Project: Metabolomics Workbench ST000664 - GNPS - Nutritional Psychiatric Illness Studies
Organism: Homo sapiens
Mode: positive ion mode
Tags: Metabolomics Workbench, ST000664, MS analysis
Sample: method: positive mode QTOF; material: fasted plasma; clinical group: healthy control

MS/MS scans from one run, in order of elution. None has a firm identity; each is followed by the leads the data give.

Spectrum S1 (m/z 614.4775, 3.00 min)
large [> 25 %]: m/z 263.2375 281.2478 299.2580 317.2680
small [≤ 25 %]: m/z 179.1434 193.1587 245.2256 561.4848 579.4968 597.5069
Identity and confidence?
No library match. Ranked ion formulas (unconfirmed): C38H64NO5+ (score 0.41, explains 73%).

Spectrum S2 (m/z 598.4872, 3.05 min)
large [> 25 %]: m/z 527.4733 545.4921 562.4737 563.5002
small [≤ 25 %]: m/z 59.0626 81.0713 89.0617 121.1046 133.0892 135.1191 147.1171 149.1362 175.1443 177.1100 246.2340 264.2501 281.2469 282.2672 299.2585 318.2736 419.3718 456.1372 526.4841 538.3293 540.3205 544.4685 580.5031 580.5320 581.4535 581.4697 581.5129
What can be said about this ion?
Best ion formula, uncertain: C31H68NO9+. The call may need more than this one scan.

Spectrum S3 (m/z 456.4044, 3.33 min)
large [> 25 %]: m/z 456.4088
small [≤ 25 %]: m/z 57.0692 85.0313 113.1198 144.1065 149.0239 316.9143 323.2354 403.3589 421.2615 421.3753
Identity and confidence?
Best ion formula, uncertain: C27H54NO4+.

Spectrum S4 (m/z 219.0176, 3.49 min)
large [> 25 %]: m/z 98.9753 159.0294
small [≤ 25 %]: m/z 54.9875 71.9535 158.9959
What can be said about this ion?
Reads as metal adduct ion.

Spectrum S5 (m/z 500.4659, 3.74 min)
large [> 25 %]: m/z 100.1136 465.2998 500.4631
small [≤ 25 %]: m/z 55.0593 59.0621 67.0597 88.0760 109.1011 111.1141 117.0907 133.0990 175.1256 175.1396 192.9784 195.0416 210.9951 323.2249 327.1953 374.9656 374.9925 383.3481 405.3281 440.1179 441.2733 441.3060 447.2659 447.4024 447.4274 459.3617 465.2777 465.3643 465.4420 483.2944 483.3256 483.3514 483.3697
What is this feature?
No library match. No confident formula. Low-mass fragments fit 109.1011 C8H13+, 88.0760 C4H10NO+.

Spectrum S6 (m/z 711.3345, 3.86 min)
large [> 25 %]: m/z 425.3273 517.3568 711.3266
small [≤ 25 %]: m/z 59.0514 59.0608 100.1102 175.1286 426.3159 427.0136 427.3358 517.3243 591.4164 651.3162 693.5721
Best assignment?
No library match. No confident formula. Mass differences fit C2H4O2 to 651.3162. Low-mass fragments fit 59.0608 C2H7N2+.

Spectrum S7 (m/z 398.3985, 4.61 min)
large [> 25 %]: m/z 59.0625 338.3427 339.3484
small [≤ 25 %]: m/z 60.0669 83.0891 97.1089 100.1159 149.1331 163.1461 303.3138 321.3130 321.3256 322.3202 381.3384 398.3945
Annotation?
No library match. Ranked ion formulas (unconfirmed): C25H52NO2+ (score 0.55, explains 40%). The first would be C25H51NO2 as [M+H]+.

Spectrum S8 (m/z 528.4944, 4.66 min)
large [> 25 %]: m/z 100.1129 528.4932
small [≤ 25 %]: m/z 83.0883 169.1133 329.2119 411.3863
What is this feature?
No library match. Ranked ion formulas (unconfirmed): C32H66NO4+ (score 0.26, explains 41%). Low-mass fragments fit 100.1129 C6H14N+.

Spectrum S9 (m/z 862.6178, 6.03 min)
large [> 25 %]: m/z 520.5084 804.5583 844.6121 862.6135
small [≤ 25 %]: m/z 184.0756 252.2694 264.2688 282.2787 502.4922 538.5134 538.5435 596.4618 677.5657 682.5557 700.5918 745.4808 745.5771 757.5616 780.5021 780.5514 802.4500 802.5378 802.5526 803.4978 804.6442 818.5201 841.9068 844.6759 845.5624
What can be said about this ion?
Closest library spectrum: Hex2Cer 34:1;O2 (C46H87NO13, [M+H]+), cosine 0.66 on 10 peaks; too weak to name it. No confident formula. Mass differences fit H2O to 844.6121, C12H20O10 to 538.5134.

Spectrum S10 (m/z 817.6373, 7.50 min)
large [> 25 %]: m/z 759.5697 [C41H80N2O8P+ loss of C4H10] 817.6420 [C45H90N2O8P+ precursor]
small [≤ 25 %]: m/z 184.0733 [C5H15NO4P+] 185.0762 186.0780 758.5720 [C42H81NO8P+ loss of C3H9N]
What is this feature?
Best ion formula, uncertain: C45H90N2O8P+.

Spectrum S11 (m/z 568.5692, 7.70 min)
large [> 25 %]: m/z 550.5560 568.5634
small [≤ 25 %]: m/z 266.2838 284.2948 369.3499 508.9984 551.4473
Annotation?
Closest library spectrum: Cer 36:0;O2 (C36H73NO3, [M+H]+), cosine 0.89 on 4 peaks; too weak to name it. No confident formula.

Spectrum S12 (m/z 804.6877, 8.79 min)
large [> 25 %]: m/z 804.6811 [C46H95NO7P+ precursor]
small [≤ 25 %]: m/z 100.1139 184.0739 [C5H15NO4P+] 369.3538 [C27H45+] 375.1689 621.4702 621.5052 658.6178 744.5776 745.4713 745.4963 787.6506 802.0982
Identity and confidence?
Best ion formula, uncertain: C46H95NO7P+.

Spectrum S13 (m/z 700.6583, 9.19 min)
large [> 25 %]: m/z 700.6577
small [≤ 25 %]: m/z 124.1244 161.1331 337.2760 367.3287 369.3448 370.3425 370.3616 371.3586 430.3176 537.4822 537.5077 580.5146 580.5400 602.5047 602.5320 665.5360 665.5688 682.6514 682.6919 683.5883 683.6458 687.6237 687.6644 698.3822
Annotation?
Ion formula C44H87NNaO3+; adduct and structure open. Another ion of the same compound would help confirm this.

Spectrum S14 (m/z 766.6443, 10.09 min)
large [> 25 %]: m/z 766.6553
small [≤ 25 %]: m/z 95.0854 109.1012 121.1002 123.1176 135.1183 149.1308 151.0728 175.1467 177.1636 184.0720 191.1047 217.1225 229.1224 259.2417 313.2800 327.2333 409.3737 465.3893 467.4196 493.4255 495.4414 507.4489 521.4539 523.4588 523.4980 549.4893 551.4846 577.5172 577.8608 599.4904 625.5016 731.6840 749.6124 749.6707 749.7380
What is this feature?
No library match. No confident formula. Low-mass fragments fit 123.1176 C9H15+, 109.1012 C8H13+, 95.0854 C7H11+.

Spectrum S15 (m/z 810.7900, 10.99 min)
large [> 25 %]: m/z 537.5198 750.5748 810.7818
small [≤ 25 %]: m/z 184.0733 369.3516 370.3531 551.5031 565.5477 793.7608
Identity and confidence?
Ion formula C51H104NO5+; adduct and structure open. This scan alone may not settle the call.

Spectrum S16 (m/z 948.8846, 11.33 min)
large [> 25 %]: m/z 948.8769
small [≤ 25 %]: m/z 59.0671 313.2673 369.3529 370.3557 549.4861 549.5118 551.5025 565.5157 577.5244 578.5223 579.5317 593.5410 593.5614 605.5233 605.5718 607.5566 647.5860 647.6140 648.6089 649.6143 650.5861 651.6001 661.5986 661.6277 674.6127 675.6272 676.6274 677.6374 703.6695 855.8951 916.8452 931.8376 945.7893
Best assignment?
Best ion formula, uncertain: C60H116NO6+.
